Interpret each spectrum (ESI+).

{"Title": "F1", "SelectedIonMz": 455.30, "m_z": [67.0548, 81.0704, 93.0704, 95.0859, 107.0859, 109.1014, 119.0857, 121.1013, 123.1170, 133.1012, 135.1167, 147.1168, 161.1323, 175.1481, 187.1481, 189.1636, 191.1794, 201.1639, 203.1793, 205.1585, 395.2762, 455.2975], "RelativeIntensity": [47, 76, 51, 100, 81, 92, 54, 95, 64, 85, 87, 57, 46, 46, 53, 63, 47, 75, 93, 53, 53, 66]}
Low-mass fragments fit 161.1323 C12H17+, 119.0857 C9H11+, 109.1014 C8H13+, 107.0859 C8H11+, 95.0859 C7H11+, 93.0704 C7H9+, 81.0704 C6H9+, 67.0548 C5H7+. Elutes at 338 s.

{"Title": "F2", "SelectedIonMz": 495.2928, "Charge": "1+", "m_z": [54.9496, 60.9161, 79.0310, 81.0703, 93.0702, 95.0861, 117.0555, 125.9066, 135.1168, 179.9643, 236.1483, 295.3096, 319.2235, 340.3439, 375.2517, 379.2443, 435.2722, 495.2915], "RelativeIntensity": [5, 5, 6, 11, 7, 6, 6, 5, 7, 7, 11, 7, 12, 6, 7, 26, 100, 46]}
Low-mass fragments fit 95.0861 C7H11+, 93.0702 C7H9+, 81.0703 C6H9+. Elutes at 339 s.

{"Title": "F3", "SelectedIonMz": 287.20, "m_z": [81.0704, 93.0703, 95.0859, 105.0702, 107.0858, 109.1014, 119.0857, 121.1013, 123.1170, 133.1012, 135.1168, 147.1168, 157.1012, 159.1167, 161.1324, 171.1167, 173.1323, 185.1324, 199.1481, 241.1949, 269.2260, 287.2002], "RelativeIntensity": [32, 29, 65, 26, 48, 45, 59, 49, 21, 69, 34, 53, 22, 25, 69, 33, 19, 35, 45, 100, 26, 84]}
Low-mass fragments fit 173.1323 C13H17+, 171.1167 C13H15+, 161.1324 C12H17+, 159.1167 C12H15+, 157.1012 C12H13+, 119.0857 C9H11+, 109.1014 C8H13+, 107.0858 C8H11+, 105.0702 C8H9+, 95.0859 C7H11+, 93.0703 C7H9+, 81.0704 C6H9+. Elutes at 341 s.

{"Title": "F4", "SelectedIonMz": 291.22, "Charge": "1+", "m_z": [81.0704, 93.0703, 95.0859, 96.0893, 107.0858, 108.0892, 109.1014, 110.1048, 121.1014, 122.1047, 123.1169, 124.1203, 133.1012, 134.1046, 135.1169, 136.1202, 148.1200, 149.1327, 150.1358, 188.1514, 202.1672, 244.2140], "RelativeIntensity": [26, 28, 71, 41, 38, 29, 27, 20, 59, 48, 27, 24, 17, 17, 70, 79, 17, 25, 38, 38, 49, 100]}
Low-mass fragments fit 81.0704 C6H9+. Elutes at 345 s.

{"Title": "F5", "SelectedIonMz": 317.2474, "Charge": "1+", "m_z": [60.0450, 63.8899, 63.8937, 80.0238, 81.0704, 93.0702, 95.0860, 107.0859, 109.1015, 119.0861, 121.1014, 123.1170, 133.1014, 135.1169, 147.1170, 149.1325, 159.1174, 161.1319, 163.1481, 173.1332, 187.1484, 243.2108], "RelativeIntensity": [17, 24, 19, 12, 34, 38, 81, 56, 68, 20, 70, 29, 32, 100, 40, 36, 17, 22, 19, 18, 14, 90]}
Low-mass fragments fit 173.1332 C13H17+, 163.1481 C12H19+, 159.1174 C12H15+, 149.1325 C11H17+, 119.0861 C9H11+, 109.1015 C8H13+, 107.0859 C8H11+, 95.0860 C7H11+, 93.0702 C7H9+, 81.0704 C6H9+, 60.0450 C2H6NO+. Elutes at 346 s.

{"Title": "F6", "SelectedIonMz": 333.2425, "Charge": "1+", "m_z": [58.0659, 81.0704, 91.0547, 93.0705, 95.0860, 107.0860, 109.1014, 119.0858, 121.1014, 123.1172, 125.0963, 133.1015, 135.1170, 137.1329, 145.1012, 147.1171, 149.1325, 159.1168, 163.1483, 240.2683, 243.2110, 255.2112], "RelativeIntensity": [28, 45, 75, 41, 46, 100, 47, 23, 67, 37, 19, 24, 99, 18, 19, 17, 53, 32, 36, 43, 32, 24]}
Low-mass fragments fit 163.1483 C12H19+, 159.1168 C12H15+, 149.1325 C11H17+, 145.1012 C11H13+, 137.1329 C10H17+, 125.0963 C8H13O+, 119.0858 C9H11+, 109.1014 C8H13+, 107.0860 C8H11+, 95.0860 C7H11+, 93.0705 C7H9+, 91.0547 C7H7+, 81.0704 C6H9+. Commonly read as 91.0547 (benzyl or tropylium), though other structures fit. Elutes at 355 s.

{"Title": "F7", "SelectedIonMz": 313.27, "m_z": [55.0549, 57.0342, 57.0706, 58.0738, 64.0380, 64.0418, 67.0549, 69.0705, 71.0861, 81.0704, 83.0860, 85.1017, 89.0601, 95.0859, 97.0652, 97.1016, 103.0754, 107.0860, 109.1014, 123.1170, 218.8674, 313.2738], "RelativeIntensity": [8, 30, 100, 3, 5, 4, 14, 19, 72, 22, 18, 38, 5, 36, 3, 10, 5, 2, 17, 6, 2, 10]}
Low-mass fragments fit 109.1014 C8H13+, 97.1016 C7H13+, 95.0859 C7H11+, 89.0601 C4H9O2+, 85.1017 C6H13+, 83.0860 C6H11+, 81.0704 C6H9+, 71.0861 C5H11+, 69.0705 C5H9+, 67.0549 C5H7+. Elutes at 356 s.

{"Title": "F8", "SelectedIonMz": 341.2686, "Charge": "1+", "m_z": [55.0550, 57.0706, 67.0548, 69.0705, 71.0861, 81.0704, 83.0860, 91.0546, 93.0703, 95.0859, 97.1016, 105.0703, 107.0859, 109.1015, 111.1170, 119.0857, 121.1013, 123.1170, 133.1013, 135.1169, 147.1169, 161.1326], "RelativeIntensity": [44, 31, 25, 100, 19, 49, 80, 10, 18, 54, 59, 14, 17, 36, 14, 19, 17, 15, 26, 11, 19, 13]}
Low-mass fragments fit 119.0857 C9H11+, 111.1170 C8H15+, 109.1015 C8H13+, 107.0859 C8H11+, 105.0703 C8H9+, 97.1016 C7H13+, 95.0859 C7H11+, 93.0703 C7H9+, 91.0546 C7H7+, 83.0860 C6H11+, 81.0704 C6H9+, 71.0861 C5H11+, 69.0705 C5H9+, 67.0548 C5H7+. Elutes at 357 s.

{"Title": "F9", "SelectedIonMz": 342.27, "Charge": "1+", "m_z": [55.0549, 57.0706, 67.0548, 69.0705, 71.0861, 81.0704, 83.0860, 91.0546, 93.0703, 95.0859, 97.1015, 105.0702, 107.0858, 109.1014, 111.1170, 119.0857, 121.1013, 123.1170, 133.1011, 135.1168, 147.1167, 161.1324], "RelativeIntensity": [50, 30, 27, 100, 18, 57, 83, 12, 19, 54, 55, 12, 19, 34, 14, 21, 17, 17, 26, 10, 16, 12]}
Low-mass fragments fit 119.0857 C9H11+, 111.1170 C8H15+, 109.1014 C8H13+, 107.0858 C8H11+, 105.0702 C8H9+, 97.1015 C7H13+, 95.0859 C7H11+, 93.0703 C7H9+, 91.0546 C7H7+, 83.0860 C6H11+, 81.0704 C6H9+, 71.0861 C5H11+, 69.0705 C5H9+, 67.0548 C5H7+. Elutes at 358 s.

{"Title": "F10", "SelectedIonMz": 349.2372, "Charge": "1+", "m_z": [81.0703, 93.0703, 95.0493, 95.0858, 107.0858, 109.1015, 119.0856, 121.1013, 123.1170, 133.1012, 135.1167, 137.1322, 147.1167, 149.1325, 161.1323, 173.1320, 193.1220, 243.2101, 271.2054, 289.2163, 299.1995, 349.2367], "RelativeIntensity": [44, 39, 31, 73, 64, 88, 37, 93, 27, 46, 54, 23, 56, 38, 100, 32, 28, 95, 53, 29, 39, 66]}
Low-mass fragments fit 161.1323 C12H17+, 149.1325 C11H17+, 137.1322 C10H17+, 119.0856 C9H11+, 109.1015 C8H13+, 107.0858 C8H11+, 95.0858 C7H11+, 95.0493 C6H7O+, 93.0703 C7H9+, 81.0703 C6H9+. Elutes at 361 s.

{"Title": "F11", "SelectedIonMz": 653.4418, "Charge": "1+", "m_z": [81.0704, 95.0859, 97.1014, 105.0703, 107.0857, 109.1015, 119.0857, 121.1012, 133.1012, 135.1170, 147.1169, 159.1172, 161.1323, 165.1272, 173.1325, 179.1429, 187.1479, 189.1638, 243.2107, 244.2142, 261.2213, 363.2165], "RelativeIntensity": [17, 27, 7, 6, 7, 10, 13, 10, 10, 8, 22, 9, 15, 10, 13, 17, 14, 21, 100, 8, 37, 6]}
Low-mass fragments fit 173.1325 C13H17+, 161.1323 C12H17+, 159.1172 C12H15+, 119.0857 C9H11+, 109.1015 C8H13+, 107.0857 C8H11+, 105.0703 C8H9+, 97.1014 C7H13+, 95.0859 C7H11+, 81.0704 C6H9+. Elutes at 361 s.

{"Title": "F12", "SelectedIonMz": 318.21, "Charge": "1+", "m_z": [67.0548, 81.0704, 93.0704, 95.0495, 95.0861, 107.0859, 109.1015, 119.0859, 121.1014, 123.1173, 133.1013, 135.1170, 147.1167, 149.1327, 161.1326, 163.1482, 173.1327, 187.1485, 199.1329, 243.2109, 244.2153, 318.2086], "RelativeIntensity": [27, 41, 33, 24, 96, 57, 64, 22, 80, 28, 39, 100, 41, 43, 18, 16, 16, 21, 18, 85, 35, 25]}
Low-mass fragments fit 109.1015 C8H13+, 107.0859 C8H11+, 95.0861 C7H11+, 95.0495 C6H7O+, 93.0704 C7H9+, 81.0704 C6H9+, 67.0548 C5H7+. Elutes at 363 s.

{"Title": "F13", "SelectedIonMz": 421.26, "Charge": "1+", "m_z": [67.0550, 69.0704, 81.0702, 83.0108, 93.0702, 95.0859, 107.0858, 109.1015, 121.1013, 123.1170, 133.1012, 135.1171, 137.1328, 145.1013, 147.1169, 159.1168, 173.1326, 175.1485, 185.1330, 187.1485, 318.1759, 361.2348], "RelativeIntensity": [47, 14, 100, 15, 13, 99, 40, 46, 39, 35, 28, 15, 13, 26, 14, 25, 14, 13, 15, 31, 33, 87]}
Low-mass fragments fit 173.1326 C13H17+, 159.1168 C12H15+, 145.1013 C11H13+, 137.1328 C10H17+, 109.1015 C8H13+, 107.0858 C8H11+, 95.0859 C7H11+, 93.0702 C7H9+, 81.0702 C6H9+, 69.0704 C5H9+. Elutes at 364 s.

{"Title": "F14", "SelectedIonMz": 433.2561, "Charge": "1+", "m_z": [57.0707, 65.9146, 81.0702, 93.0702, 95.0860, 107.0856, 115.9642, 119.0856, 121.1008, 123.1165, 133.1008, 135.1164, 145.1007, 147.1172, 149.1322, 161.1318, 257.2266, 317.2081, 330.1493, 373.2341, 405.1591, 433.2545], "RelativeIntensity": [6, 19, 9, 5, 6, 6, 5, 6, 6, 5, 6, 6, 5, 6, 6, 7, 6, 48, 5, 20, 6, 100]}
Low-mass fragments fit 149.1322 C11H17+, 119.0856 C9H11+, 107.0856 C8H11+, 95.0860 C7H11+, 93.0702 C7H9+, 81.0702 C6H9+. Elutes at 365 s.

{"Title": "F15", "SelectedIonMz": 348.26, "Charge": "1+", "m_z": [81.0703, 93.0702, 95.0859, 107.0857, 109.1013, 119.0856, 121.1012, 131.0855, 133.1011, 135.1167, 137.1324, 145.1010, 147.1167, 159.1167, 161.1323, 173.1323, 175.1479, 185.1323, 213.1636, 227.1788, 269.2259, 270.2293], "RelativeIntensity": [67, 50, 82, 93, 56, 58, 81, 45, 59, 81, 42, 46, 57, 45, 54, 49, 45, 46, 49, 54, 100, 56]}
The ion is C22H35O3+. The selected precursor is its M+1 isotope peak. Elutes at 366 s.

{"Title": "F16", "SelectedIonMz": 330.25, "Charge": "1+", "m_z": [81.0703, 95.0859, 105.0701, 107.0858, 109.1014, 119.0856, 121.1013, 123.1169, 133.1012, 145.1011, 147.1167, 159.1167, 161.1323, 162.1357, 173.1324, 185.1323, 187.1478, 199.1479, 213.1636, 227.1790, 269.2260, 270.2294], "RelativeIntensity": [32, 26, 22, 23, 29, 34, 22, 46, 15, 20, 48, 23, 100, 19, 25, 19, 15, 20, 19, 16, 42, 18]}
Best ion formula, uncertain: C22H33O2+. The selected precursor is its M+1 isotope peak. Elutes at 366 s.

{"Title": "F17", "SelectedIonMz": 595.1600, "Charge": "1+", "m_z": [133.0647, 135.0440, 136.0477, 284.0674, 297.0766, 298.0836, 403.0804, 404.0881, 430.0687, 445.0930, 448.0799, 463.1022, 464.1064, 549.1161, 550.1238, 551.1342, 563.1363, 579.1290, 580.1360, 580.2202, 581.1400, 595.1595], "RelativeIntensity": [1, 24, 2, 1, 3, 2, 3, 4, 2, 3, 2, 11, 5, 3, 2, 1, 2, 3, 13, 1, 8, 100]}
Unknown. Elutes at 367 s.

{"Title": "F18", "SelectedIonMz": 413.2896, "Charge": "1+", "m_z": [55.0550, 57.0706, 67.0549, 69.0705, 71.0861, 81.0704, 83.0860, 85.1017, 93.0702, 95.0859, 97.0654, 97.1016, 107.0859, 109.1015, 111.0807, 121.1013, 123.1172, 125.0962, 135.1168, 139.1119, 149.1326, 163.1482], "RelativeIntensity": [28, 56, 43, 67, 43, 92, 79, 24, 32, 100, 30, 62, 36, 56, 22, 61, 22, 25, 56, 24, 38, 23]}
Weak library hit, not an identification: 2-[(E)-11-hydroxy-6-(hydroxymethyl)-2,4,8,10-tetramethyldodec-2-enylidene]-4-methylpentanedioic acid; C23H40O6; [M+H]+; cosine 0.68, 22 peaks. Low-mass fragments fit 163.1482 C12H19+, 149.1326 C11H17+, 139.1119 C9H15O+, 125.0962 C8H13O+, 111.0807 C7H11O+, 109.1015 C8H13+, 107.0859 C8H11+, 97.1016 C7H13+, 97.0654 C6H9O+, 95.0859 C7H11+, 93.0702 C7H9+, 85.1017 C6H13+, 83.0860 C6H11+, 81.0704 C6H9+, 71.0861 C5H11+, 69.0705 C5H9+, 67.0549 C5H7+. Elutes at 369 s.

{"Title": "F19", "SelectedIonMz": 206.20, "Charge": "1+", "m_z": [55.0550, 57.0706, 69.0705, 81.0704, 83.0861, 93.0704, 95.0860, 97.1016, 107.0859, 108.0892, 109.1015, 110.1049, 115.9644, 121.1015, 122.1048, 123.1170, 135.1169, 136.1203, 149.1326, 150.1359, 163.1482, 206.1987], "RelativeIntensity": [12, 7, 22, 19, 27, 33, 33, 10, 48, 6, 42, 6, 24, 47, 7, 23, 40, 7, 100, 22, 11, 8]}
No confident match or formula. Elutes at 371 s.

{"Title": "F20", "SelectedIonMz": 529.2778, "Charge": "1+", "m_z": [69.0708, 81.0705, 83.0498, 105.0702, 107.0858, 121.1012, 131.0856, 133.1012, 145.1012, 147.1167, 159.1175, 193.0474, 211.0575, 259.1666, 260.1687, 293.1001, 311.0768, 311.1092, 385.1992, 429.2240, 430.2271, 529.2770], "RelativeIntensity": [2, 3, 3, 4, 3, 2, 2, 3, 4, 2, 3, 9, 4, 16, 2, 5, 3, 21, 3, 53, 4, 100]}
Low-mass fragments fit 145.1012 C11H13+, 107.0858 C8H11+, 105.0702 C8H9+, 83.0498 C5H7O+, 81.0705 C6H9+. Elutes at 372 s.

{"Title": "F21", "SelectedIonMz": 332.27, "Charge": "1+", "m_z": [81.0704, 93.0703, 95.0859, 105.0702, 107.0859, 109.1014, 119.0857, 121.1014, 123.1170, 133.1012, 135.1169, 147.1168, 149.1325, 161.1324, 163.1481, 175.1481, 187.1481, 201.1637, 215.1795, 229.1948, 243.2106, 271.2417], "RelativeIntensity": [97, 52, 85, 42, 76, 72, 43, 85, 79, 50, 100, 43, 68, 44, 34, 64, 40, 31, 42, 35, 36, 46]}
Low-mass fragments fit 163.1481 C12H19+, 161.1324 C12H17+, 149.1325 C11H17+, 119.0857 C9H11+, 109.1014 C8H13+, 107.0859 C8H11+, 105.0702 C8H9+, 95.0859 C7H11+, 93.0703 C7H9+, 81.0704 C6H9+. Elutes at 377 s.

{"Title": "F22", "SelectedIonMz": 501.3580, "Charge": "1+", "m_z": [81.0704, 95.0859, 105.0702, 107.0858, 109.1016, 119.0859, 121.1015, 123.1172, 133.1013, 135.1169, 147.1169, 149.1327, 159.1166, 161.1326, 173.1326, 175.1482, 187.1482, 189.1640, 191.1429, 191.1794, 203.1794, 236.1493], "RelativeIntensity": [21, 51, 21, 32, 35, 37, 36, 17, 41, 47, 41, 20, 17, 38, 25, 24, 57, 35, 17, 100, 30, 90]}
Low-mass fragments fit 173.1326 C13H17+, 161.1326 C12H17+, 159.1166 C12H15+, 149.1327 C11H17+, 119.0859 C9H11+, 109.1016 C8H13+, 107.0858 C8H11+, 105.0702 C8H9+, 95.0859 C7H11+, 81.0704 C6H9+. Elutes at 383 s.

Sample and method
Organism or sample type: Euphorbiaceae
Acquired on: Q-Exactive Plus
Preparation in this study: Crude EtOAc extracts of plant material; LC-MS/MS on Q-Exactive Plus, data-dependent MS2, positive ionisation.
Extract: ethyl acetate
Material: plant crude extract
Setting: New Caledonia
Method: Q-Exactive Plus, ddMS2, positive mode
Study: New Caledonian Euphorbiaceae part2
